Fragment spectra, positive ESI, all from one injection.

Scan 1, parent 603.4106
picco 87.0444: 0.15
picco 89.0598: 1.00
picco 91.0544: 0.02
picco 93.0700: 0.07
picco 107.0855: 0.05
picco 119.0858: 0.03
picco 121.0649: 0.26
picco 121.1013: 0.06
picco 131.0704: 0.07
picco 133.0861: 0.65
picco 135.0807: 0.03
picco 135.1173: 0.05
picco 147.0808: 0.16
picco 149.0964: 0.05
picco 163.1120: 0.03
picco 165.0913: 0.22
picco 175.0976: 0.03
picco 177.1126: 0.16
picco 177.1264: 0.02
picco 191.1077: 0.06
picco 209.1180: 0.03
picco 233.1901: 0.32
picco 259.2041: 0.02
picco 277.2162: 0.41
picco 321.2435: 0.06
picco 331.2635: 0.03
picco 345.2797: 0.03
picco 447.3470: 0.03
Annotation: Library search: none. No formula scored well. Small ions: 165.0913 C10H13O2+, 149.0964 C10H13O+, 133.0861 C6H13O3+, 131.0704 C6H11O3+, 121.1013 C9H13+, 121.0649 C8H9O+, 107.0855 C8H11+, 93.0700 C7H9+, 89.0598 C4H9O2+, 87.0444 C4H7O2+. Retention time: 623 s.

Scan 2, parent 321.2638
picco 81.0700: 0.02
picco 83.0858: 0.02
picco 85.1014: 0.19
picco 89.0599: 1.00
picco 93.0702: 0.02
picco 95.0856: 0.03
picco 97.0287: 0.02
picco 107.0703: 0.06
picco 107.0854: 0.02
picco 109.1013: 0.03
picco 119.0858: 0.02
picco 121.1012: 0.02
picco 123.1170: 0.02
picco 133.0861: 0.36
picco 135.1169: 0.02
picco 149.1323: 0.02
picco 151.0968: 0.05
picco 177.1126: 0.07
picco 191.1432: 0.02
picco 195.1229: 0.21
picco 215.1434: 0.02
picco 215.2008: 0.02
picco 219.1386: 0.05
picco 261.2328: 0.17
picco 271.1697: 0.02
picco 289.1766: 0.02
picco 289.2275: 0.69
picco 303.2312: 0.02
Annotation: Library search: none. No formula scored well. Small ions: 151.0968 C6H15O4+, 133.0861 C6H13O3+, 107.0703 C4H11O3+, 89.0599 C4H9O2+, 85.1014 C6H13+. Retention time: 601 s.

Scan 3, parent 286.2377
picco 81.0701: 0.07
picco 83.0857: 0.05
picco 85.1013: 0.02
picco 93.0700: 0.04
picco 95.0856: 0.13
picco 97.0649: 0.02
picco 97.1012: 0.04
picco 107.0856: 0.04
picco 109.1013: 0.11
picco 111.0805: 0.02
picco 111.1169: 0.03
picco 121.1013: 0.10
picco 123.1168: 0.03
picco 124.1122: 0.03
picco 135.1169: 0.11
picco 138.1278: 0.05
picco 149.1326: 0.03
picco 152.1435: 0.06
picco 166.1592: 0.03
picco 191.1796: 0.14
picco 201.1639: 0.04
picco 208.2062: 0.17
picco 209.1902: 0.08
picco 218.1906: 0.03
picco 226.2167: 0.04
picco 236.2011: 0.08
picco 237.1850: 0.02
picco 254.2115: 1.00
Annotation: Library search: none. No formula scored well. Small ions: 152.1435 C10H18N+, 109.1013 C8H13+, 95.0856 C7H11+, 81.0701 C6H9+. Retention time: 597 s.

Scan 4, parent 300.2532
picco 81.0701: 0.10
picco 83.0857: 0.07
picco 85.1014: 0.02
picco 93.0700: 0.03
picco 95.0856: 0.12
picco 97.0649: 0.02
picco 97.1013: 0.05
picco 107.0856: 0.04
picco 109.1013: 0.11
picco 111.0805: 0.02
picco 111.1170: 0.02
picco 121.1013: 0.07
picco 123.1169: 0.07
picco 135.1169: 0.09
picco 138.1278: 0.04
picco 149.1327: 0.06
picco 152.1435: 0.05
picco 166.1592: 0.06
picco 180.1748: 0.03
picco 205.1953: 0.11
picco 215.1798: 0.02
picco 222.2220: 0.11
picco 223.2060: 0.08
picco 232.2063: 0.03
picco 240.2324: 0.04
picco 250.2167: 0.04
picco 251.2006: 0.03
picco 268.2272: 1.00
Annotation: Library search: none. No formula scored well. Small ions: 166.1592 C11H20N+, 152.1435 C10H18N+, 123.1169 C9H15+, 109.1013 C8H13+, 95.0856 C7H11+, 83.0857 C6H11+, 81.0701 C6H9+. Retention time: 614 s.

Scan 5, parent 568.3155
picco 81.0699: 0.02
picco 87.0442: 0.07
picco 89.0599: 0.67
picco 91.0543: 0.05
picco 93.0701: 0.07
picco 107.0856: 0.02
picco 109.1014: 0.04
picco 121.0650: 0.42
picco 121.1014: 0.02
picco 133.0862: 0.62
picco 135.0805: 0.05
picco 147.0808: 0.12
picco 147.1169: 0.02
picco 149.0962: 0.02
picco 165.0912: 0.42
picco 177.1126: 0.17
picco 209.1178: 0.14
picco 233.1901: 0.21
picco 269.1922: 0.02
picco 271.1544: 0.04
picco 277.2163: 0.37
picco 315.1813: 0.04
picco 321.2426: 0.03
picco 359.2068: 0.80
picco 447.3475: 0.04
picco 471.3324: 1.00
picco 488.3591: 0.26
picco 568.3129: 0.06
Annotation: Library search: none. No formula scored well. Small ions: 165.0912 C10H13O2+, 135.0805 C9H11O+, 133.0862 C6H13O3+, 121.0650 C8H9O+, 93.0701 C7H9+, 89.0599 C4H9O2+, 87.0442 C4H7O2+. Retention time: 615 s.

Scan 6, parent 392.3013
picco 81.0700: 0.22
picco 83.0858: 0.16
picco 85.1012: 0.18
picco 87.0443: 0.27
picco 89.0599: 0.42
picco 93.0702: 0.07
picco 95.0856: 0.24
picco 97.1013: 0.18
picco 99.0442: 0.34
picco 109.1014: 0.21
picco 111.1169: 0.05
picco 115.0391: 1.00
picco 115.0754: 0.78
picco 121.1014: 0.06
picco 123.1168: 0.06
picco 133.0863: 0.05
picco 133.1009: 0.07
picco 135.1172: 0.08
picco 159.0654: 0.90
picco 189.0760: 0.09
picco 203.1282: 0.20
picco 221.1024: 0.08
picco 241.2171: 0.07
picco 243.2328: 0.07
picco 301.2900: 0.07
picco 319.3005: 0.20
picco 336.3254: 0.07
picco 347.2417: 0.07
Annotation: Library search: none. No formula scored well. Small ions: 159.0654 C7H11O4+, 135.1172 C10H15+, 133.0863 C6H13O3+, 123.1168 C9H15+, 121.1014 C9H13+, 115.0754 C6H11O2+, 115.0391 C5H7O3+, 109.1014 C8H13+, 99.0442 C5H7O2+, 97.1013 C7H13+, 95.0856 C7H11+, 93.0702 C7H9+, 89.0599 C4H9O2+, 87.0443 C4H7O2+, 85.1012 C6H13+, 83.0858 C6H11+, 81.0700 C6H9+. Retention time: 665 s.

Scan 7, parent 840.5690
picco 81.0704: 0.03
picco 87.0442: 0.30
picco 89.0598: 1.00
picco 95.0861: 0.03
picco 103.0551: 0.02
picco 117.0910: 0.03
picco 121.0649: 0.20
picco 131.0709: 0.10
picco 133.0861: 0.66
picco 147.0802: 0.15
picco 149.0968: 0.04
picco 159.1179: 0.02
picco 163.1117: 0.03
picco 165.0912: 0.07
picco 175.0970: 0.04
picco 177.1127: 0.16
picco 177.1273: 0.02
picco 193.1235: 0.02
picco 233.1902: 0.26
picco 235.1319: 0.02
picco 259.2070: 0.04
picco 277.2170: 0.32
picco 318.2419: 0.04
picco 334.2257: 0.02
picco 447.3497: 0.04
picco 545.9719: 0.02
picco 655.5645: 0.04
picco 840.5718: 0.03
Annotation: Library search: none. No formula scored well. Small ions: 133.0861 C6H13O3+, 131.0709 C6H11O3+, 121.0649 C8H9O+, 89.0598 C4H9O2+, 87.0442 C4H7O2+. Retention time: 618 s.

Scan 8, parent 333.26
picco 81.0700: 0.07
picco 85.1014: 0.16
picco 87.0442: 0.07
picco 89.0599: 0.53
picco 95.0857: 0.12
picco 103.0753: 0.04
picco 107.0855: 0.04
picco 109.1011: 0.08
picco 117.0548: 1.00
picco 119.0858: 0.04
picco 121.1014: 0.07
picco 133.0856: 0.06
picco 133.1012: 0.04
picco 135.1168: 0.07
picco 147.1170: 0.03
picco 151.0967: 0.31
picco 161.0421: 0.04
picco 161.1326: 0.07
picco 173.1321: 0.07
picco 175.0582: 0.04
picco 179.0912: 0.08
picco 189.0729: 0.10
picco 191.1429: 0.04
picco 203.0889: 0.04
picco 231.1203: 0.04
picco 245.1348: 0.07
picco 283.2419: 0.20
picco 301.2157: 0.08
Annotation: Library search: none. No formula scored well. Small ions: 161.1326 C12H17+, 135.1168 C10H15+, 121.1014 C9H13+, 117.0548 C5H9O3+, 109.1011 C8H13+, 95.0857 C7H11+, 89.0599 C4H9O2+, 87.0442 C4H7O2+, 85.1014 C6H13+, 81.0700 C6H9+. Retention time: 662 s.

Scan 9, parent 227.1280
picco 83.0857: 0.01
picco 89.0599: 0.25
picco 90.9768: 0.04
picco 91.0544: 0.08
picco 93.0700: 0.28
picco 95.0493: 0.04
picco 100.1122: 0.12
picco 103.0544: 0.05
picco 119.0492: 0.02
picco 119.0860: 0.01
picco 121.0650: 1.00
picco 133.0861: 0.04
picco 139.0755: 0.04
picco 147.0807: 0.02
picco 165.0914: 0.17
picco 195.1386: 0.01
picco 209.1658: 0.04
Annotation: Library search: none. No formula scored well. Small ions: 165.0914 C10H13O2+, 121.0650 C8H9O+, 93.0700 C7H9+, 91.0544 C7H7+, 89.0599 C4H9O2+. Retention time: 627 s.

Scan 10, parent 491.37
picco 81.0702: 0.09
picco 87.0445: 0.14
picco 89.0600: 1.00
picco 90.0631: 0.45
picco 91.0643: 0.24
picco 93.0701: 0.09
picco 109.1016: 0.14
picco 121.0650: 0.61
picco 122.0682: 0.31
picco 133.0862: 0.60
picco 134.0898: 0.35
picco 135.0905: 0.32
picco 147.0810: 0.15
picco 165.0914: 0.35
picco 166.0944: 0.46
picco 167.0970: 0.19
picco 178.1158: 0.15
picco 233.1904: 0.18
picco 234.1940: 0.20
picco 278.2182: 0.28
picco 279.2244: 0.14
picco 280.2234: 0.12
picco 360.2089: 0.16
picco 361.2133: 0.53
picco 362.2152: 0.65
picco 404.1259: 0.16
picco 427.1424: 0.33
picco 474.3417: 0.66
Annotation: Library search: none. No formula scored well. Small ions: 165.0914 C10H13O2+, 133.0862 C6H13O3+, 121.0650 C8H9O+, 109.1016 C8H13+, 93.0701 C7H9+, 89.0600 C4H9O2+, 87.0445 C4H7O2+, 81.0702 C6H9+. Retention time: 626 s.

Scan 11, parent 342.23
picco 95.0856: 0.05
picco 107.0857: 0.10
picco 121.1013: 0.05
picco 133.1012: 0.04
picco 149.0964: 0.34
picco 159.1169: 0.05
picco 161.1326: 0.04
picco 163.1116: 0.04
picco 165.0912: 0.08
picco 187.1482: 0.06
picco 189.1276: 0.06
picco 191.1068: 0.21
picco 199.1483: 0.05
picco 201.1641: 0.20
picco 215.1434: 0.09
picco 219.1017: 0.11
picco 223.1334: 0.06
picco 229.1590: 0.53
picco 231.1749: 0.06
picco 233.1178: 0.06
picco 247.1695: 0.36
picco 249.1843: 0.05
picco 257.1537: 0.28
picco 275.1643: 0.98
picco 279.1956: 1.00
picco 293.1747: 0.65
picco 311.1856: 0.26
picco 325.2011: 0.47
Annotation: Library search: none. No formula scored well. Small ions: 149.0964 C10H13O+, 107.0857 C8H11+, 95.0856 C7H11+. Retention time: 600 s.

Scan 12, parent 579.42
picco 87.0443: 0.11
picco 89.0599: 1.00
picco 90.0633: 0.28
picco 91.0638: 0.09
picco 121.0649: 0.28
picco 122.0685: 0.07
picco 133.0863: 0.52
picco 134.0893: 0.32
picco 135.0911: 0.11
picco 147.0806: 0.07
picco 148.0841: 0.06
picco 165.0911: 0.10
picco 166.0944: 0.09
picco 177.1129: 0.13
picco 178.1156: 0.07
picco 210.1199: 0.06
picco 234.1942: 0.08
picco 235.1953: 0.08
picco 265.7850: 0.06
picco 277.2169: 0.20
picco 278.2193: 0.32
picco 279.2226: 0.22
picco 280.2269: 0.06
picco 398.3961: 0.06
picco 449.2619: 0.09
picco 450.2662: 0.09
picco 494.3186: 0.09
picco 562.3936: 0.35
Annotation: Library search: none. No formula scored well. Small ions: 133.0863 C6H13O3+, 121.0649 C8H9O+, 89.0599 C4H9O2+, 87.0443 C4H7O2+. Retention time: 624 s.

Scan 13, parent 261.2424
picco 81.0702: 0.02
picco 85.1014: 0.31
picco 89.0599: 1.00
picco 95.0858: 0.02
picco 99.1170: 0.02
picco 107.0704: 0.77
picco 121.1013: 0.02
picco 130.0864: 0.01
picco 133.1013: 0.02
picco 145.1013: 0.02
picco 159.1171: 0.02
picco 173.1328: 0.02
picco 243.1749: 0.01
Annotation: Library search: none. No formula scored well. Small ions: 107.0704 C4H11O3+, 89.0599 C4H9O2+, 85.1014 C6H13+. Retention time: 641 s.

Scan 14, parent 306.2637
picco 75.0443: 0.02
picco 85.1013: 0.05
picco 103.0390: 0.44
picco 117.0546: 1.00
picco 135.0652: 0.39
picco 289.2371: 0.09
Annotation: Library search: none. No formula scored well. Small ions: 135.0652 C5H11O4+, 103.0390 C4H7O3+. Retention time: 662 s.

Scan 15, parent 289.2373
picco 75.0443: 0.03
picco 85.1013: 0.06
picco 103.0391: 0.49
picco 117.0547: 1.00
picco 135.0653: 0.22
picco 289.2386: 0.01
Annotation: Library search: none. No formula scored well. Small ions: 135.0653 C5H11O4+, 117.0547 C5H9O3+, 103.0391 C4H7O3+, 85.1013 C6H13+. Retention time: 663 s.

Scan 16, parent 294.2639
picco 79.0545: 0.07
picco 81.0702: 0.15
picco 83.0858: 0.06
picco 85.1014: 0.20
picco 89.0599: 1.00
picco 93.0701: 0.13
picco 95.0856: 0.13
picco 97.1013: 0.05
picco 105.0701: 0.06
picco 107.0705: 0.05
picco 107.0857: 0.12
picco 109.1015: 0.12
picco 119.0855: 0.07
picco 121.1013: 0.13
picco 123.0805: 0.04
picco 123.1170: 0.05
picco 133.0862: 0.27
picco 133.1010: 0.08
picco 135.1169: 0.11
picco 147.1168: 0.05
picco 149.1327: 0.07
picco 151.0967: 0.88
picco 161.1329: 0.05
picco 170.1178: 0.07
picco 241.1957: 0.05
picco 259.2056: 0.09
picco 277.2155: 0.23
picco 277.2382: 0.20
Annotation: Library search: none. No formula scored well. Small ions: 151.0967 C6H15O4+, 107.0705 C4H11O3+, 93.0701 C7H9+, 89.0599 C4H9O2+, 85.1014 C6H13+, 83.0858 C6H11+, 81.0702 C6H9+, 79.0545 C6H7+. Retention time: 601 s.

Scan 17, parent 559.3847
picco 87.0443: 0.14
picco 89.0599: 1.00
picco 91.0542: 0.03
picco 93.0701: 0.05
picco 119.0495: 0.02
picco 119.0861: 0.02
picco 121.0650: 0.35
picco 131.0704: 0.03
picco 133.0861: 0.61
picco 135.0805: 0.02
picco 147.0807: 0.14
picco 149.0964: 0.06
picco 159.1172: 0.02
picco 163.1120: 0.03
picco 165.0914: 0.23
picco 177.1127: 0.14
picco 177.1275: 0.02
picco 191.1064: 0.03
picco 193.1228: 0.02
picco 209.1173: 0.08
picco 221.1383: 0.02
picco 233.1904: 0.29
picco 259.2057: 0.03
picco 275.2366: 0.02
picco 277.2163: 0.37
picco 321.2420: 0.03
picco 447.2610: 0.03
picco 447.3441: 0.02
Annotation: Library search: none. No formula scored well. Small ions: 165.0914 C10H13O2+, 149.0964 C10H13O+, 133.0861 C6H13O3+, 121.0650 C8H9O+, 89.0599 C4H9O2+, 87.0443 C4H7O2+. Retention time: 623 s.

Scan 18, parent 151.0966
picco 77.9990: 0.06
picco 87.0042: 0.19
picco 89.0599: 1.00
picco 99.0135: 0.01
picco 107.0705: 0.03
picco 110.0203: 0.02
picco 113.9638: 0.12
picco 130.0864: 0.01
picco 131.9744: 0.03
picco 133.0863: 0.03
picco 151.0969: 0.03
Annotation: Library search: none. No formula scored well. Small ions: 89.0599 C4H9O2+. Retention time: 639 s.

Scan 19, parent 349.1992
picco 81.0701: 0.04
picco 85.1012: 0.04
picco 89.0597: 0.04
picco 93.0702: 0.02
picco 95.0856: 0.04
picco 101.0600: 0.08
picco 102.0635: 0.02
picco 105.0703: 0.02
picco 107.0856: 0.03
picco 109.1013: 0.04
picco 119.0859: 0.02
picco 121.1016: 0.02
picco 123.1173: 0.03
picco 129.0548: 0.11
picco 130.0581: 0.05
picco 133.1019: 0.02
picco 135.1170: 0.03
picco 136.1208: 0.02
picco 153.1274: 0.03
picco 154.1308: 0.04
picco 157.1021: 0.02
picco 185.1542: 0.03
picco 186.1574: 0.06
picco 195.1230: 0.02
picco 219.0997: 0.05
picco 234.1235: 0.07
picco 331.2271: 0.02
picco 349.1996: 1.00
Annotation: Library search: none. No formula scored well. Small ions: 153.1274 C10H17O+, 135.1170 C10H15+, 129.0548 C6H9O3+, 123.1173 C9H15+, 121.1016 C9H13+, 119.0859 C9H11+, 109.1013 C8H13+, 107.0856 C8H11+, 105.0703 C8H9+, 101.0600 C5H9O2+, 95.0856 C7H11+, 93.0702 C7H9+, 89.0597 C4H9O2+, 85.1012 C6H13+, 81.0701 C6H9+. Retention time: 617 s.

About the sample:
Source given for the study: environmental samples
Mass spectrometer: Q Exactive
This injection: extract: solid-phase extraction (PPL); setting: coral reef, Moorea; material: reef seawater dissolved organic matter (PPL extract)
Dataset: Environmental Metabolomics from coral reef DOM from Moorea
